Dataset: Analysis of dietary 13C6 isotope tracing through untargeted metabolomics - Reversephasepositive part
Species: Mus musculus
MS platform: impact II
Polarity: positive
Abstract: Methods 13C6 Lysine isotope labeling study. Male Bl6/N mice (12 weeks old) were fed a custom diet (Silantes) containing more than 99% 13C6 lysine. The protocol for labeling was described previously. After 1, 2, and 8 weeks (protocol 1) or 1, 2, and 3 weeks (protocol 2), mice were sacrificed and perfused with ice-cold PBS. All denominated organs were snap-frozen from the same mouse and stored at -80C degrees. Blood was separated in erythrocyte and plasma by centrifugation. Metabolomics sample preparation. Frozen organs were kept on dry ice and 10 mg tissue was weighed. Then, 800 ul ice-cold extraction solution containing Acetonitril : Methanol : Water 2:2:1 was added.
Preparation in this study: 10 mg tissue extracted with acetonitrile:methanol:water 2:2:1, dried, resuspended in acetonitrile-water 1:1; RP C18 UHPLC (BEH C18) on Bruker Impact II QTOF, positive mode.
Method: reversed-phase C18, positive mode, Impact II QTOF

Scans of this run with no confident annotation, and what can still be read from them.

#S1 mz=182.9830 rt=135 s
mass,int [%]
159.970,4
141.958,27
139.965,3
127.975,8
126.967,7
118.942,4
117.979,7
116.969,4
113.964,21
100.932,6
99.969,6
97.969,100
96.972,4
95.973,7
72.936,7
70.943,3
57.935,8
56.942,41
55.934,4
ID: Likely inorganic or metal-containing ion. (p = 0.80)

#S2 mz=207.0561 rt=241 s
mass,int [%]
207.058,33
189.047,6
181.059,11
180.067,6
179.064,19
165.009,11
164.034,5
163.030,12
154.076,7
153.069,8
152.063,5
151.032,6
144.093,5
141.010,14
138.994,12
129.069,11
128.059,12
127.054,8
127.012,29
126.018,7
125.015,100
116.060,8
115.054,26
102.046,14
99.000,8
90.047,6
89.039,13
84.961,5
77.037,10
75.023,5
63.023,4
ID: Ion formula probably C12H12ClO+. Possibly formed in the source. (p = 0.69).
Annotated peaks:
  63.023 C5H3+
  89.039 C7H5+
  99.000 C5H4Cl+
  102.046 C8H6+•
  115.054 C9H7+
  125.015 C7H6Cl+
  127.054 C10H7+
  129.069 C10H9+
  138.994 C7H4ClO+
  141.010 C7H6ClO+
  153.069 C12H9+
  163.030 C10H8Cl+
  165.009 C9H6ClO+
  207.058 precursor

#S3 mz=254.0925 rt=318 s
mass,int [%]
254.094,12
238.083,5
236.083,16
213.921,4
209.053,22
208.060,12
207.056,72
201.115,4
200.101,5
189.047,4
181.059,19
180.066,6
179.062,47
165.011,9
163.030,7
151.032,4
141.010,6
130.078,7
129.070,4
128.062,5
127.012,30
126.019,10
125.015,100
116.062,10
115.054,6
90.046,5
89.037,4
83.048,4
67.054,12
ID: Tentatively 2-(2-chlorophenyl)-2-[hydroxy(methyl)amino]cyclohexan-1-one, CN(O)C1(c2ccccc2Cl)CCCCC1=O (C13H16ClNO2, [M+H]+). (p = 0.52).
Annotated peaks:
  67.054 C5H7+
  83.048 C5H7O+
  115.054 C9H7+
  125.015 C7H6Cl+
  129.070 C10H9+
  141.010 C7H6ClO+
  163.030 C10H8Cl+
  165.011 C9H6ClO+
  179.062 C11H12Cl+
  207.056 C12H12ClO+
  236.083 C13H15ClNO+
  254.094 precursor
Possible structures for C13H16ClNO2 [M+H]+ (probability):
  2-(2-chlorophenyl)-2-[hydroxy(methyl)amino]cyclohexan-1-one, CN(O)C1(c2ccccc2Cl)CCCCC1=O, p=0.52
  Cyclohexanone, 2-(2-chlorophenyl)-6-hydroxy-2-(methylamino), CNC1(c2ccccc2Cl)CCCC(O)C1=O, p=0.06
  7-(2-chlorophenyl)-7-(methylamino)oxepan-2-one, CNC1(c2ccccc2Cl)CCCCC(=O)O1, p=0.03
  O=C1CCCCC1(NCO)c1ccccc1Cl (in silico), p=0.03
  not listed, p=0.36

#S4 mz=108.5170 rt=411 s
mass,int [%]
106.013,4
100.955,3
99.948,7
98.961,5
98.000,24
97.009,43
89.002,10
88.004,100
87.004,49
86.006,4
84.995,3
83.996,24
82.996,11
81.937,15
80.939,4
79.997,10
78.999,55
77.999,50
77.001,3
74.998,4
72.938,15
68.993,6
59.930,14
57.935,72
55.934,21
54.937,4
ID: Likely inorganic or metal-containing ion. A better scan would help confirm this. (p = 0.68)

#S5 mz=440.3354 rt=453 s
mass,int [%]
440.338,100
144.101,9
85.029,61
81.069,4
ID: Likely the lipid CAR 18:2;O (C25H45NO5, [M+H]+). (p = 0.79).
Annotated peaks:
  81.069 C6H9+
  85.029 C4H5O2+
  144.101 C7H14NO2+
  440.338 precursor

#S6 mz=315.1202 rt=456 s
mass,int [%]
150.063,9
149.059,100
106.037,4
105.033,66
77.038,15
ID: [M+H]+ of C18H18O5; probably Diethylene glycol dibenzoate, O=C(OCCOCCOC(=O)c1ccccc1)c1ccccc1 or a near isomer. (p = 0.88).
Annotated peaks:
  77.038 C6H5+
  105.033 C7H5O+
  149.059 C9H9O2+
Possible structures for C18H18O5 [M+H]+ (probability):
  Diethylene glycol dibenzoate, O=C(OCCOCCOC(=O)c1ccccc1)c1ccccc1, p=0.42
  not listed, p=0.58

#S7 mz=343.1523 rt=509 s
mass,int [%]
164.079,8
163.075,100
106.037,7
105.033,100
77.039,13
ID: [M+H]+ of C20H22O5; probably Di(propylene glycol) dibenzoate, CC(COCC(C)OC(=O)c1ccccc1)OC(=O)c1ccccc1 or a near isomer. Class: Benzene and substituted derivatives. (p = 0.83).
Annotated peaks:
  77.039 C6H5+
  105.033 C7H5O+
  163.075 C10H11O2+
Possible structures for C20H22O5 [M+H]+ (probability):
  Di(propylene glycol) dibenzoate, CC(COCC(C)OC(=O)c1ccccc1)OC(=O)c1ccccc1, p=0.30
  2-(2-benzoyloxypropoxy)propyl benzoate, CC(COC(=O)c1ccccc1)OCC(C)OC(=O)c1ccccc1, p=0.11
  3-(3-benzoyloxypropoxy)propyl benzoate, O=C(OCCCOCCCOC(=O)c1ccccc1)c1ccccc1, p=0.10
  2-(1-benzoyloxypropan-2-yloxy)propyl benzoate, CC(COC(=O)c1ccccc1)OC(C)COC(=O)c1ccccc1, p=0.09
  not listed, p=0.40

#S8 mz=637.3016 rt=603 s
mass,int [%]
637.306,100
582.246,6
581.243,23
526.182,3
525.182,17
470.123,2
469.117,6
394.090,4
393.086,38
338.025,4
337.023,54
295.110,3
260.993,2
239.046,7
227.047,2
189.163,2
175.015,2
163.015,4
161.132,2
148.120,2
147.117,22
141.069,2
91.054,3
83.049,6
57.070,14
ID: Ion formula probably C33H51O8P2+. (p = 0.58).
Annotated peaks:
  57.070 C4H9+
  83.049 C5H7O+
  91.054 C7H7+
  147.117 C11H15+
  161.132 C12H17+
  163.015 C5H8O4P+
  175.015 C6H8O4P+
  239.046 C11H12O4P+
  260.993 C5H11O8P2+
  337.023 C11H15O8P2+
  393.086 C15H23O8P2+
  469.117 C21H27O8P2+
  525.182 C25H35O8P2+
  581.243 C29H43O8P2+
  637.306 precursor
Possible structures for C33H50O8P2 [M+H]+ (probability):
  CC(C)(C)c1ccc(OP2(=O)OCC3(CO2)COP(=O)(Oc2ccc(C(C)(C)C)cc2C(C)(C)C)OC3)c(C(C)(C)C)c1, p=0.47
  not listed, p=0.53

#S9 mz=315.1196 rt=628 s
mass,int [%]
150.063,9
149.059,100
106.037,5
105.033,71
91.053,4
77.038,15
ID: [M+H]+ of C18H18O5; probably Diethylene glycol dibenzoate, O=C(OCCOCCOC(=O)c1ccccc1)c1ccccc1 or a near isomer. (p = 0.87).
Annotated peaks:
  77.038 C6H5+
  91.053 C7H7+
  105.033 C7H5O+
  149.059 C9H9O2+
Possible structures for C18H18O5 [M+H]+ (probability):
  Diethylene glycol dibenzoate, O=C(OCCOCCOC(=O)c1ccccc1)c1ccccc1, p=0.49
  not listed, p=0.51

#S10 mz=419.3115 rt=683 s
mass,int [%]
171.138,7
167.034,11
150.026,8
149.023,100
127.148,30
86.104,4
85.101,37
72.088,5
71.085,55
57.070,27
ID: [M+H]+ of C26H42O4; probably Diisononyl phthalate, CC(C)CCCCCCOC(=O)c1ccccc1C(=O)OCCCCCCC(C)C or a near isomer. Class: Benzene and substituted derivatives. (p = 0.74).
Annotated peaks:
  57.070 C4H9+
  71.085 C5H11+
  85.101 C6H13+
  127.148 C9H19+
  149.023 C8H5O3+
  167.034 C8H7O4+
  171.138 C10H19O2+
Possible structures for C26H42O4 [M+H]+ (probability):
  Diisononyl phthalate, CC(C)CCCCCCOC(=O)c1ccccc1C(=O)OCCCCCCC(C)C, p=0.74
  Bis(3,5,5-trimethylhexyl) phthalate, CC(CCOC(=O)c1ccccc1C(=O)OCCC(C)CC(C)(C)C)CC(C)(C)C, p=0.08
  not listed, p=0.18

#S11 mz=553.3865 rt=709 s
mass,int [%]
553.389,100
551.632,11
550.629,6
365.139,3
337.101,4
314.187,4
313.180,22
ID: Ion formula probably C30H58NaO5S+. (p = 0.60).
Annotated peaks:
  313.180 C15H30NaO3S+
  553.389 precursor
Possible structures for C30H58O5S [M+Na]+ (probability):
  Didodecyl 3,3'-sulphinylbispropionate, CCCCCCCCCCCCOC(=O)CC[S+]([O-])CCC(=O)OCCCCCCCCCCCC, p=0.42
  not listed, p=0.58

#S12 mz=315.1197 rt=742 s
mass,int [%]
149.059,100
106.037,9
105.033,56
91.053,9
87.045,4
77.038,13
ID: [M+H]+ of C18H18O5; probably Diethylene glycol dibenzoate, O=C(OCCOCCOC(=O)c1ccccc1)c1ccccc1 or a near isomer. (p = 0.86).
Annotated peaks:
  77.038 C6H5+
  91.053 C7H7+
  105.033 C7H5O+
  149.059 C9H9O2+
Possible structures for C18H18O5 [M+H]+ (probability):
  Diethylene glycol dibenzoate, O=C(OCCOCCOC(=O)c1ccccc1)c1ccccc1, p=0.41
  not listed, p=0.59

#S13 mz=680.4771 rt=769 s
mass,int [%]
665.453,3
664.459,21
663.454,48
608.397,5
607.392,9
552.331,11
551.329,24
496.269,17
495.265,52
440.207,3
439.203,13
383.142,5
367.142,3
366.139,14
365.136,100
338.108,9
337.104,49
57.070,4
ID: Ion formula probably C42H67NO4P+.

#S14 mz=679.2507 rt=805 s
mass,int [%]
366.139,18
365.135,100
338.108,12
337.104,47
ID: Formula candidates: C31H44NaO15+ (score 0.08, explains 100%). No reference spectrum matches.

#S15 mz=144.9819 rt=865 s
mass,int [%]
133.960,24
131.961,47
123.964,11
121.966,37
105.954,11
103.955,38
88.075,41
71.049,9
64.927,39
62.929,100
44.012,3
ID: Likely inorganic or metal-containing ion. (p = 0.80)
